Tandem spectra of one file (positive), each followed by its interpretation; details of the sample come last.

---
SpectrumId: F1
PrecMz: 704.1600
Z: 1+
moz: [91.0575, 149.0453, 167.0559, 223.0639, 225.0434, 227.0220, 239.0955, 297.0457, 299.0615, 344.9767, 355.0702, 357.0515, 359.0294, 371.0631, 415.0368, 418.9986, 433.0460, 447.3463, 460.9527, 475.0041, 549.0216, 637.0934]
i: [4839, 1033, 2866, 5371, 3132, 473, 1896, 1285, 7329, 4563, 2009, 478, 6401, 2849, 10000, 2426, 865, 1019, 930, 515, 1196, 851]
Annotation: Likely siloxane background ion. Estimated probability 0.95. Observed at 11.3 min.

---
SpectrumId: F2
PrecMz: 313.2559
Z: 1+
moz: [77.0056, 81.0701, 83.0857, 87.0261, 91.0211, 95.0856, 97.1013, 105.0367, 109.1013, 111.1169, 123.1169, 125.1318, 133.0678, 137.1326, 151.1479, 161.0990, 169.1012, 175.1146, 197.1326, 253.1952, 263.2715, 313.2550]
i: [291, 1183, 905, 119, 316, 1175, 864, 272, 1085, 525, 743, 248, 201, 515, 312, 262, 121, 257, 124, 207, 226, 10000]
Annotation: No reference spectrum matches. No formula scored well. By mass alone: 137.1326 C10H17+, 123.1169 C9H15+, 111.1169 C8H15+, 109.1013 C8H13+, 97.1013 C7H13+, 95.0856 C7H11+, 83.0857 C6H11+, 81.0701 C6H9+. Observed at 11.1 min.

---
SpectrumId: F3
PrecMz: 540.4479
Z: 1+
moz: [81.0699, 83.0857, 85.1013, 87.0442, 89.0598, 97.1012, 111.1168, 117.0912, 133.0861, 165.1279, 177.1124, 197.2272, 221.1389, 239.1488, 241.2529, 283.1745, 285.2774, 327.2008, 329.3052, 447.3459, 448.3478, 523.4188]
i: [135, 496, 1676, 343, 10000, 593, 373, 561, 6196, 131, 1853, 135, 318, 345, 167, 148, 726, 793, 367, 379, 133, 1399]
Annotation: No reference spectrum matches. No formula scored well. By mass alone: 133.0861 C6H13O3+, 117.0912 C6H13O2+, 97.1012 C7H13+, 89.0598 C4H9O2+, 85.1013 C6H13+. Commonly read as 133.0861 (polyethylene glycol unit), 89.0598 (polyethylene glycol unit), though other structures fit. Observed at 11.3 min.

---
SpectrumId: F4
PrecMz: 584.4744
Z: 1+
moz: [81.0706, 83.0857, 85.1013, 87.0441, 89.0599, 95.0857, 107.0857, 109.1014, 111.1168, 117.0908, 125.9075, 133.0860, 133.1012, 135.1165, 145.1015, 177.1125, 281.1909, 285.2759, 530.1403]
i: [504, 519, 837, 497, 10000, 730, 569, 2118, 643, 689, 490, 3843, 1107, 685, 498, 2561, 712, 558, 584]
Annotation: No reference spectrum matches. No formula scored well. By mass alone: 135.1165 C10H15+, 133.1012 C10H13+, 133.0860 C6H13O3+, 117.0908 C6H13O2+, 109.1014 C8H13+, 95.0857 C7H11+, 89.0599 C4H9O2+, 85.1013 C6H13+. Commonly read as 133.0860 (polyethylene glycol unit), 89.0599 (polyethylene glycol unit), though other structures fit. Observed at 11.3 min.

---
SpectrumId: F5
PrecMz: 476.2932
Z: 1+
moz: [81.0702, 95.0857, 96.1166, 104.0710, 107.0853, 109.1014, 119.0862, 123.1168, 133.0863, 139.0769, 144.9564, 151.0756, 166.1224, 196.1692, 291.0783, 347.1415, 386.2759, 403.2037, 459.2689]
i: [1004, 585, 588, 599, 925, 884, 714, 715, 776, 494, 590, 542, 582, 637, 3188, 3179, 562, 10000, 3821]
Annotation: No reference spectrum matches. No formula scored well. By mass alone: 133.0863 C6H13O3+, 123.1168 C9H15+, 119.0862 C9H11+, 109.1014 C8H13+, 107.0853 C8H11+, 104.0710 C4H10NO2+, 95.0857 C7H11+, 81.0702 C6H9+. Observed at 11.4 min.

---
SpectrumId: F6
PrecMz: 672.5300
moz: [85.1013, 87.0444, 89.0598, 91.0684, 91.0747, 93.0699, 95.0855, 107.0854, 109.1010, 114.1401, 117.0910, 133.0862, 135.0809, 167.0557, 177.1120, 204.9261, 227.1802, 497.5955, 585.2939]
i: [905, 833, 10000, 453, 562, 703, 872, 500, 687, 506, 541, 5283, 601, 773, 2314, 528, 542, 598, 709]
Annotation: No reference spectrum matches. No formula scored well. By mass alone: 135.0809 C9H11O+, 133.0862 C6H13O3+, 109.1010 C8H13+, 95.0855 C7H11+, 93.0699 C7H9+, 89.0598 C4H9O2+, 87.0444 C4H7O2+, 85.1013 C6H13+. Commonly read as 133.0862 (polyethylene glycol unit), 89.0598 (polyethylene glycol unit), though other structures fit. Observed at 11.3 min.

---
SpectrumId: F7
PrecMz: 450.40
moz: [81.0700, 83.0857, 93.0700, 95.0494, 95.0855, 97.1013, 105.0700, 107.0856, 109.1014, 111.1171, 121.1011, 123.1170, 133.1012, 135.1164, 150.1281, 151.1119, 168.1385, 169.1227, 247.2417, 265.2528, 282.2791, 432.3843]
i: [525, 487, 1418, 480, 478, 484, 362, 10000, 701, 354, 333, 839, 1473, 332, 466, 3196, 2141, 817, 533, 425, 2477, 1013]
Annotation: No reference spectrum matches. No formula scored well. By mass alone: 169.1227 C10H17O2+, 168.1385 C10H18NO+, 151.1119 C10H15O+, 133.1012 C10H13+, 123.1170 C9H15+, 109.1014 C8H13+, 107.0856 C8H11+, 93.0700 C7H9+. Observed at 11.4 min.

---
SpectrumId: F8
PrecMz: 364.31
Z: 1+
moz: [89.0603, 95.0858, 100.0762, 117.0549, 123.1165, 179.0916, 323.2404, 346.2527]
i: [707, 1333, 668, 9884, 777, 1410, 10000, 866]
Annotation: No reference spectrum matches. No formula scored well. By mass alone: 123.1165 C9H15+, 117.0549 C5H9O3+, 100.0762 C5H10NO+, 95.0858 C7H11+, 89.0603 C4H9O2+. Observed at 11.2 min.

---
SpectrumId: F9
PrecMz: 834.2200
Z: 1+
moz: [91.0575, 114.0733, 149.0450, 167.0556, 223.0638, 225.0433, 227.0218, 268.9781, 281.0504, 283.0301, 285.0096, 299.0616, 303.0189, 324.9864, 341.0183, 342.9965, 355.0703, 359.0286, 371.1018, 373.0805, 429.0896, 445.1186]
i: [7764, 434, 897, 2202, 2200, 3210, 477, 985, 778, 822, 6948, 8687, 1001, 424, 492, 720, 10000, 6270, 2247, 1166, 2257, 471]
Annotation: Likely siloxane background ion. Estimated probability 0.95. Observed at 11.1 min.

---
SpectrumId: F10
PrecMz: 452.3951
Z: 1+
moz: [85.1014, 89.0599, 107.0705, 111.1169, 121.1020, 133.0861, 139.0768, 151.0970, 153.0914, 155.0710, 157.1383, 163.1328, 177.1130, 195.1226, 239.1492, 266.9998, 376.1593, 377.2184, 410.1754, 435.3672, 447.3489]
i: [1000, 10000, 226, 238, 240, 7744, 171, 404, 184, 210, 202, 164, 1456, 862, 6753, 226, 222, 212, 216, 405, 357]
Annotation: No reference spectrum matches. No formula scored well. By mass alone: 133.0861 C6H13O3+, 89.0599 C4H9O2+, 85.1014 C6H13+. Commonly read as 133.0861 (polyethylene glycol unit), 89.0599 (polyethylene glycol unit), though other structures fit. Observed at 11.3 min.

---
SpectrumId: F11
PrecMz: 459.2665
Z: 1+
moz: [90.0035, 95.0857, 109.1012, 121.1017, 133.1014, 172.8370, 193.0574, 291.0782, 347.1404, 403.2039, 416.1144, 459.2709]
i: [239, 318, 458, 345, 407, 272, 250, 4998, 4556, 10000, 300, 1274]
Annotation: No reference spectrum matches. No formula scored well. Observed at 11.4 min.

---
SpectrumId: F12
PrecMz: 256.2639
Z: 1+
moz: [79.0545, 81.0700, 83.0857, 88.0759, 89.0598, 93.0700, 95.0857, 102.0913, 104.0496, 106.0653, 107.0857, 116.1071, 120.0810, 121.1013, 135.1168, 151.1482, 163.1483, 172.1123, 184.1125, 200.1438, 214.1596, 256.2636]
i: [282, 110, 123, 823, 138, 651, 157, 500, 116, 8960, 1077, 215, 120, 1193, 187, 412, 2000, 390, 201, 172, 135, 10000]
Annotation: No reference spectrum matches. No formula scored well. By mass alone: 102.0913 C5H12NO+, 88.0759 C4H10NO+. Observed at 11.2 min.

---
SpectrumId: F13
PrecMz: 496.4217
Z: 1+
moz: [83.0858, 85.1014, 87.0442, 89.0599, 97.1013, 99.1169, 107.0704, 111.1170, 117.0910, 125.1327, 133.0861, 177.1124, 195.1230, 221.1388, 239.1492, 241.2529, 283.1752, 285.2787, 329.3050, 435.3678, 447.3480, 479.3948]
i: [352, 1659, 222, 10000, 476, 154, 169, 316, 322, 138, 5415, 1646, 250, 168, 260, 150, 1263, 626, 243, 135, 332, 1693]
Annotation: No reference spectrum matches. No formula scored well. By mass alone: 133.0861 C6H13O3+, 89.0599 C4H9O2+, 85.1014 C6H13+. Commonly read as 133.0861 (polyethylene glycol unit), 89.0599 (polyethylene glycol unit), though other structures fit. Observed at 11.3 min.

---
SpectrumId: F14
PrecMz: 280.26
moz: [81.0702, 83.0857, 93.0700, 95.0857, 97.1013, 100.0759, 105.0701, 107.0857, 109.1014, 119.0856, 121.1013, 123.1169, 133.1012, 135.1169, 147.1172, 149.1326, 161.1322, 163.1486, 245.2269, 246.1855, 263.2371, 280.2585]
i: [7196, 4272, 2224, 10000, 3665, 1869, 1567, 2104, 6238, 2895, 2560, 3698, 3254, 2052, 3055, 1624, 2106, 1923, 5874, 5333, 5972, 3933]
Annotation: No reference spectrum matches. No formula scored well. Observed at 11.3 min.

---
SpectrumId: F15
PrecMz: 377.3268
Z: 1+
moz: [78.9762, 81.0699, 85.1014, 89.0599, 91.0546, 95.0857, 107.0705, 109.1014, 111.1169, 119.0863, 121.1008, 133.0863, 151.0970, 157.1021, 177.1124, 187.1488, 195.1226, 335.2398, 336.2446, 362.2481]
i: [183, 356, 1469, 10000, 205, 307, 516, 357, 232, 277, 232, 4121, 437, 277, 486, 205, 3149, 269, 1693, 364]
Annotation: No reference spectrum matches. No formula scored well. By mass alone: 133.0863 C6H13O3+, 107.0705 C4H11O3+, 89.0599 C4H9O2+, 85.1014 C6H13+. Commonly read as 133.0863 (polyethylene glycol unit), 89.0599 (polyethylene glycol unit), though other structures fit. Observed at 11.1 min.

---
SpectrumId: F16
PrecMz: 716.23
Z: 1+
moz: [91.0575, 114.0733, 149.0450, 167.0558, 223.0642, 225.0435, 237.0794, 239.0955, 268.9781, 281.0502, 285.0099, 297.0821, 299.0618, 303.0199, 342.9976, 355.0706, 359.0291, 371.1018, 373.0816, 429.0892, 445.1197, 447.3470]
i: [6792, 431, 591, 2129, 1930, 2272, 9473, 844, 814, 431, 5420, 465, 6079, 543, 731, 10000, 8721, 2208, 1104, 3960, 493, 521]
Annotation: Likely siloxane background ion. Estimated probability 0.95. Observed at 11.1 min.

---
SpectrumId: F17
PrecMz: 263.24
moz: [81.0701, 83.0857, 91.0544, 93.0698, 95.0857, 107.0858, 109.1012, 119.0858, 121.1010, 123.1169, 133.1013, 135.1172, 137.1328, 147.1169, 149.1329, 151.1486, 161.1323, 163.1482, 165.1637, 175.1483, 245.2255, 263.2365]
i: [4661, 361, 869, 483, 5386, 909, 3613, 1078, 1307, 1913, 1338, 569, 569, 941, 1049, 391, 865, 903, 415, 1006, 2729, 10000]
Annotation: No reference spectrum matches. No formula scored well. Observed at 11.2 min.

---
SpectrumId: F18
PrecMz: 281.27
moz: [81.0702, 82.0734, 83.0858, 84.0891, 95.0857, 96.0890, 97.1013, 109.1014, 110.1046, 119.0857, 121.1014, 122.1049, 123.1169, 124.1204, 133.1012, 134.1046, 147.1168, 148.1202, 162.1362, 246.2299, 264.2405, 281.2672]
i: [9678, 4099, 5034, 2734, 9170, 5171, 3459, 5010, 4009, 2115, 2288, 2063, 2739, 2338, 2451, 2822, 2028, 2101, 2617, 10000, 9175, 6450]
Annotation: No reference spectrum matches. No formula scored well. By mass alone: 81.0702 C6H9+. Observed at 11.2 min.

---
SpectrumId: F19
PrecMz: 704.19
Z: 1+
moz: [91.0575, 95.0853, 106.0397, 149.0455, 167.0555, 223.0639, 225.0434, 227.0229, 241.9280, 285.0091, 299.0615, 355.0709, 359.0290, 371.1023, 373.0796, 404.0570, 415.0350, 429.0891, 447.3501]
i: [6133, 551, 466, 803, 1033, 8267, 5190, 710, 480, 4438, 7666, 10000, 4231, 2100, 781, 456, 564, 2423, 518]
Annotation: Likely siloxane background ion. Estimated probability 0.95. Observed at 11.3 min.

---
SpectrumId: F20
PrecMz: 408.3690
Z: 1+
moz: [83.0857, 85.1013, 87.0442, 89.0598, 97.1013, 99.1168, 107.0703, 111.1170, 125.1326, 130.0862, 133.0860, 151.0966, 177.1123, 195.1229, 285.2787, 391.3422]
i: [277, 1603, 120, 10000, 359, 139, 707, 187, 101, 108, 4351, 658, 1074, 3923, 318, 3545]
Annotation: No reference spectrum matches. No formula scored well. By mass alone: 151.0966 C6H15O4+, 133.0860 C6H13O3+, 107.0703 C4H11O3+, 89.0598 C4H9O2+, 85.1013 C6H13+. Commonly read as 133.0860 (polyethylene glycol unit), 89.0598 (polyethylene glycol unit), though other structures fit. Observed at 11.3 min.

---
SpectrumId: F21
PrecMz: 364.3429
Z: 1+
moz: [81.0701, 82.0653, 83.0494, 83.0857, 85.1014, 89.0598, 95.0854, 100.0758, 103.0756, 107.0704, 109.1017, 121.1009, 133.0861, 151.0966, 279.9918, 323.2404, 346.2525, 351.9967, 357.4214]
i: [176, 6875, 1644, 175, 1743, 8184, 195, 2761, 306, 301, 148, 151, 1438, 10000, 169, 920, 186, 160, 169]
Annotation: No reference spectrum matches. No formula scored well. By mass alone: 151.0966 C6H15O4+, 133.0861 C6H13O3+, 100.0758 C5H10NO+, 89.0598 C4H9O2+, 85.1014 C6H13+, 83.0494 C5H7O+, 82.0653 C5H8N+. Commonly read as 89.0598 (polyethylene glycol unit), though other structures fit. Observed at 11.3 min.

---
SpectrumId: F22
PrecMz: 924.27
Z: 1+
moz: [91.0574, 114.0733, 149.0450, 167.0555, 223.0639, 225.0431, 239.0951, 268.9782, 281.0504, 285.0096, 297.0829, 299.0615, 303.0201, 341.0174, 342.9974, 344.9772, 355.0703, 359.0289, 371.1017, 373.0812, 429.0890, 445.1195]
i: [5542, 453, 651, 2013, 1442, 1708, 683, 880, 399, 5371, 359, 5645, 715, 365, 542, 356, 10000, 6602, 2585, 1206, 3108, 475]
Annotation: Likely siloxane background ion. Estimated probability 0.95. Observed at 11.2 min.

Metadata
Source given for the study: environmental samples
Acquired on: Q Exactive
Preparation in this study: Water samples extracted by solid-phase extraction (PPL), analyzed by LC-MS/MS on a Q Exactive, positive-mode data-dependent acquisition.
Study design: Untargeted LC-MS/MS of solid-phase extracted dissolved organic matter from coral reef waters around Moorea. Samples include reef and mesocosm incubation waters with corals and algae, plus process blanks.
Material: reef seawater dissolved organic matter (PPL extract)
Setting: coral reef, Moorea
Extract: solid-phase extraction (PPL)
Title: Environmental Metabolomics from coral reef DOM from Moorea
